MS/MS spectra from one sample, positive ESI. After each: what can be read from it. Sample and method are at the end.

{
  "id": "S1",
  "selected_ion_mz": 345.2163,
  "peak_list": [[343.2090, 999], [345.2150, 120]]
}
Tentative composition C20H29N2O3+. This scan alone may not settle the call. Much of the strong signal is not assigned to this ion. tR 4.8 min.

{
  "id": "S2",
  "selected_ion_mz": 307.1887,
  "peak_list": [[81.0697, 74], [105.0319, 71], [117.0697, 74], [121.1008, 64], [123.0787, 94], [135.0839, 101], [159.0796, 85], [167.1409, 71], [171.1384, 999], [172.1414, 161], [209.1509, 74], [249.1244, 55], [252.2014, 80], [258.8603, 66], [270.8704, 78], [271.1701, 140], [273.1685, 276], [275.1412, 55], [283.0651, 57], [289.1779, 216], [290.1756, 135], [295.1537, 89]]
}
Tentative composition C18H27O4+. tR 4.8 min.

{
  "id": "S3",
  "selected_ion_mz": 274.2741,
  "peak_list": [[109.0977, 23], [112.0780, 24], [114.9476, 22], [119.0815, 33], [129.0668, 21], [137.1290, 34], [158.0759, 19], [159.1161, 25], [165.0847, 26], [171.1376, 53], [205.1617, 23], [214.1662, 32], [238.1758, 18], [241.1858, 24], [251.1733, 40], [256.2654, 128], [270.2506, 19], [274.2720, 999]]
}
Ion formula C16H36NO2+; adduct and structure open. This scan alone may not settle the call. tR 4.8 min.

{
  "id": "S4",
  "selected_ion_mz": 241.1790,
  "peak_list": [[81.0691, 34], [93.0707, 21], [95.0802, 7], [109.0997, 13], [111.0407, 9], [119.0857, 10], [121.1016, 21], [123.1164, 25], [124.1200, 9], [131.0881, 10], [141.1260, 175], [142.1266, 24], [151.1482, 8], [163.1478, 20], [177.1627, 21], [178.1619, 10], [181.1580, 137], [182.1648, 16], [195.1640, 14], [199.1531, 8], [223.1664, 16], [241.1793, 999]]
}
C14H25O3+; most likely C14H24O3 as [M+H]+. No structure assigned. Confidence 0.84. tR 4.8 min.
Candidates for C14H24O3 [M+H]+, with the chance of each: CCCCCCCCC(=O)CC1CCC(=O)O1 (in silico) 0.19; none of these 0.81
Annotated peaks: 81.0691 C6H9+; 109.0997 C8H13+; 123.1164 C9H15+; 141.1260 C9H17O+; 163.1478 C12H19+; 177.1627 C13H21+; 181.1580 C12H21O+; 223.1664 C14H23O2+; 241.1793 C14H25O3+ precursor

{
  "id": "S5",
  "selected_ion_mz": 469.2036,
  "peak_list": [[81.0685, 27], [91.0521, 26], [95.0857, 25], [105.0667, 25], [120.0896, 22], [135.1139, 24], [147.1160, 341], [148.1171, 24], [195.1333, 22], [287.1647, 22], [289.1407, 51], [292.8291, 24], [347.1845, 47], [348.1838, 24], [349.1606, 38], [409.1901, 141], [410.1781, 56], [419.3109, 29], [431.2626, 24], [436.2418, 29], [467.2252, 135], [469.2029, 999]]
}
Ion formula C21H34NaO10+; adduct and structure open. This scan alone may not settle the call. Confidence 0.92. tR 4.9 min.
Annotated peaks: 81.0685 C6H9+; 95.0857 C7H11+; 147.1160 C11H15+; 195.1333 C10H20NaO2+; 289.1407 C15H22NaO4+; 347.1845 C20H27O5+; 469.2029 C21H34NaO10+ precursor

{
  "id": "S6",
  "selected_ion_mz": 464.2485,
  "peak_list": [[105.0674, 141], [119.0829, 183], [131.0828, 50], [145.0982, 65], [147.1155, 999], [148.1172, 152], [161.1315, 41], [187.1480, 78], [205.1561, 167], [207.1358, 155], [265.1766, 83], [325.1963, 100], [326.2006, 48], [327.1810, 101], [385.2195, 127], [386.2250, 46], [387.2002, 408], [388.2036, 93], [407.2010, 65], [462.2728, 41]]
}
Tentative composition C21H38NO10+. Confidence 0.66. tR 4.9 min.
Annotated peaks: 147.1155 C11H15+; 161.1315 C12H17+; 205.1561 C14H21O+; 207.1358 C13H19O2+; 265.1766 C16H25O3+; 325.1963 C18H29O5+; 327.1810 C20H25NO3+•; 385.2195 C20H33O7+; 387.2002 C19H31O8+

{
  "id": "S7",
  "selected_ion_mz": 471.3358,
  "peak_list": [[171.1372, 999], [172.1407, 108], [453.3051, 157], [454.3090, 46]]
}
Low-mass fragments fit 171.1372 C10H19O2+. Ranked ion formulas (unconfirmed): C24H47N4O3S+ (score 0.15, explains 70%). tR 4.9 min.

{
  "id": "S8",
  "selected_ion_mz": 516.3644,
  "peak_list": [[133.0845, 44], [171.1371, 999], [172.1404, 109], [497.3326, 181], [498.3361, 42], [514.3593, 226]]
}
Low-mass fragments fit 171.1371 C10H19O2+. Ranked ion formulas (unconfirmed): C31H50NO5+ (score 0.20, explains 55%). tR 4.9 min.

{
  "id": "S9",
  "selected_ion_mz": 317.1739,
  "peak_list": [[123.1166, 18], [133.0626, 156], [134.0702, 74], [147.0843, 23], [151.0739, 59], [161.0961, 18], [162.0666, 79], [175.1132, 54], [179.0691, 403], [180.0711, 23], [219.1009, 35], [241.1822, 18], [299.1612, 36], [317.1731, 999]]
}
C19H25O4+; most likely C19H24O4 as [M+H]+. No structure assigned. Confidence 0.71. tR 4.9 min.
Annotated peaks: 123.1166 C9H15+; 133.0626 C9H9O+; 151.0739 C9H11O2+; 162.0666 C10H10O2+•; 179.0691 C10H11O3+; 219.1009 C13H15O3+; 299.1612 C19H23O3+; 317.1731 C19H25O4+ precursor

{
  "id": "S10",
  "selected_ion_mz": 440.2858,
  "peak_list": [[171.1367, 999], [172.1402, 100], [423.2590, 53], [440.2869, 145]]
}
Likely CCCCCCCC(=O)OCCOCCOCCOCCOCCOCC(=O)O (C20H38O9, [M+NH4]+). Likely class: Carboxylic acids and derivatives. Confidence 0.79. tR 4.9 min.
Candidates for C20H38O9 [M+NH4]+, with the chance of each: CCCCCCCC(=O)OCCOCCOCCOCCOCCOCC(=O)O 0.79; none of these 0.21
Annotated peaks: 171.1367 C10H19O2+ (piece *CCOC(=O)CCCCCCC); 440.2869 C20H42NO9+ precursor

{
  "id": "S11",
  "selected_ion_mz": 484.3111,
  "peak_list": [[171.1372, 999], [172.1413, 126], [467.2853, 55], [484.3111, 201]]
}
Likely CCCCCCCC(=O)OCCOCCOCCOCCOCCOCCOCC(=O)O (C22H42O10, [M+NH4]+). Likely class: Carboxylic acids and derivatives. Confidence 0.77. tR 4.9 min.
Candidates for C22H42O10 [M+NH4]+, with the chance of each: CCCCCCCC(=O)OCCOCCOCCOCCOCCOCCOCC(=O)O 0.77; none of these 0.23
Annotated peaks: 171.1372 C10H19O2+ (piece *CCOC(=O)CCCCCCC); 484.3111 C22H46NO10+ precursor

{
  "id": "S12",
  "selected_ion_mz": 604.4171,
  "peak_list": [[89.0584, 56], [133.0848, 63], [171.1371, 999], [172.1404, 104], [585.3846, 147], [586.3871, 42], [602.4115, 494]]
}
Low-mass fragments fit 171.1371 C10H19O2+, 89.0584 C4H9O2+. tR 5.0 min.

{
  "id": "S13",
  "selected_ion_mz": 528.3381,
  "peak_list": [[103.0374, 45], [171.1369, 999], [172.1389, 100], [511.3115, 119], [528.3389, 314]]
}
Tentatively CCCCCCCC(=O)OCCOCCOCCOCCOCCOCCOCCOCC(=O)O (C24H46O11, [M+NH4]+). Likely class: Carboxylic acids and derivatives. Confidence 0.63. tR 5.0 min.
Candidates for C24H46O11 [M+NH4]+, with the chance of each: CCCCCCCC(=O)OCCOCCOCCOCCOCCOCCOCCOCC(=O)O 0.63; CCCCC(CC)C(=O)OCCOCCOCCOCCOCCOCCOCCOCC(=O)O 0.06; none of these 0.31
Annotated peaks: 103.0374 C4H7O3+; 171.1369 C10H19O2+; 528.3389 C24H50NO11+ precursor

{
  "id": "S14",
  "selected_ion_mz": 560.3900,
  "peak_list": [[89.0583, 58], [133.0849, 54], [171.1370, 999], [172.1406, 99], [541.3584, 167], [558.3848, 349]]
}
Low-mass fragments fit 171.1370 C10H19O2+, 89.0583 C4H9O2+. tR 5.0 min.

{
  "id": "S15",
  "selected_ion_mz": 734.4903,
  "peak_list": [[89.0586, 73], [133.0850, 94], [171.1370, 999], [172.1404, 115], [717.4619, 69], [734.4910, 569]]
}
Low-mass fragments fit 171.1370 C10H19O2+, 89.0586 C4H9O2+. tR 5.0 min.

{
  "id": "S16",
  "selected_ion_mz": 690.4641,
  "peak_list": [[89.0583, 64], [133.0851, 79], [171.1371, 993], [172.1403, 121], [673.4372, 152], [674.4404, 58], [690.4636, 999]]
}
Low-mass fragments fit 171.1371 C10H19O2+, 89.0583 C4H9O2+. Ranked ion formulas (unconfirmed): C36H65N3NaO8+ (score 0.46, explains 88%). tR 5.0 min.

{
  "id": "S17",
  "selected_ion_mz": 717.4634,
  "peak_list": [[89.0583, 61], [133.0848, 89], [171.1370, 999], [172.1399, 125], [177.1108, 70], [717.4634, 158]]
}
Likely CCCCCCCC(=O)OCCOCCOCCOCCOCCOCCOCCOCCOCCOCCOCCOCCOCCO (C34H68O15, [M+H]+). Likely class: Fatty Acyls. Confidence 0.75. tR 5.0 min.
Candidates for C34H68O15 [M+H]+, with the chance of each: CCCCCCCC(=O)OCCOCCOCCOCCOCCOCCOCCOCCOCCOCCOCCOCCOCCO 0.75; none of these 0.25
Annotated peaks: 89.0583 C4H9O2+ (piece *CCOCCO); 133.0848 C6H13O3+ (piece *CCOCCOCCO); 171.1370 C10H19O2+ (piece *CCOC(=O)CCCCCCC); 717.4634 C34H69O15+ precursor

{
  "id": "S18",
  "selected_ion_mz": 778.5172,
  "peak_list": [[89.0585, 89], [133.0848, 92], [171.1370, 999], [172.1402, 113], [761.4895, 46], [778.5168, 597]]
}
Low-mass fragments fit 171.1370 C10H19O2+, 89.0585 C4H9O2+. tR 5.0 min.

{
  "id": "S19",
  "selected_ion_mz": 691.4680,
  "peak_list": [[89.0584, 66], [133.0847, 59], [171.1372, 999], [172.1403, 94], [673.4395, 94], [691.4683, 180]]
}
Tentatively CCCCCCCC(=O)OCCOCCOCCOCCOCCOCCOCCOCCOCCOCCOCCOCCO (C32H64O14, [M+NH4]+). What was isolated is the M+1 isotope of that ion. Confidence 0.52. tR 5.0 min.

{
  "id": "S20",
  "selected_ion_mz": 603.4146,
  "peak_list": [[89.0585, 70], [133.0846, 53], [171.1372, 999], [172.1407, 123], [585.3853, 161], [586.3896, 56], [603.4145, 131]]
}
Low-mass fragments fit 171.1372 C10H19O2+, 89.0585 C4H9O2+. tR 5.0 min.

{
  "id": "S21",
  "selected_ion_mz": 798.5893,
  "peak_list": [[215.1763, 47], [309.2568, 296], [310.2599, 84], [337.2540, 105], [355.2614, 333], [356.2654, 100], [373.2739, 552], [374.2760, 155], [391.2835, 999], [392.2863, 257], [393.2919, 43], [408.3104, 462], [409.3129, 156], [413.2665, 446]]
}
Tentative composition C48H80NO8+. Another ion of the same compound would help confirm this. Confidence 0.74. tR 5.0 min.
Annotated peaks: 215.1763 C16H23+; 309.2568 C23H33+; 337.2540 C17H37O6+; 355.2614 C24H35O2+; 373.2739 C27H35N+•; 413.2665 C26H37O4+

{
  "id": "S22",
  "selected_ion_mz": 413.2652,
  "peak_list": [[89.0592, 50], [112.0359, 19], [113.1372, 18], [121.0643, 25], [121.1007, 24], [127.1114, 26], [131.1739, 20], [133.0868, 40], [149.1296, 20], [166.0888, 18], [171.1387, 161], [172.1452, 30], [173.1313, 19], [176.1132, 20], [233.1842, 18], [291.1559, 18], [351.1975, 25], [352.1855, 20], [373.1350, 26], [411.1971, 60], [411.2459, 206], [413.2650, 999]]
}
Tentative composition C24H38NaO4+. tR 5.1 min.

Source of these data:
Species: Homo sapiens
MS platform: maXis impact HD
Study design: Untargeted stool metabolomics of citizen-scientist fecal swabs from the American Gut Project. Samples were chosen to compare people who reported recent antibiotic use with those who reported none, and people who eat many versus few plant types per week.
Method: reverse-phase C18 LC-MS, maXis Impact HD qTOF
Material: stool (fecal swab)
Extract: 90% ethanol-water
Dataset: American Gut Phase 1 - Metabolomics
Tags: human, stool, fecal, metabolome
Accession: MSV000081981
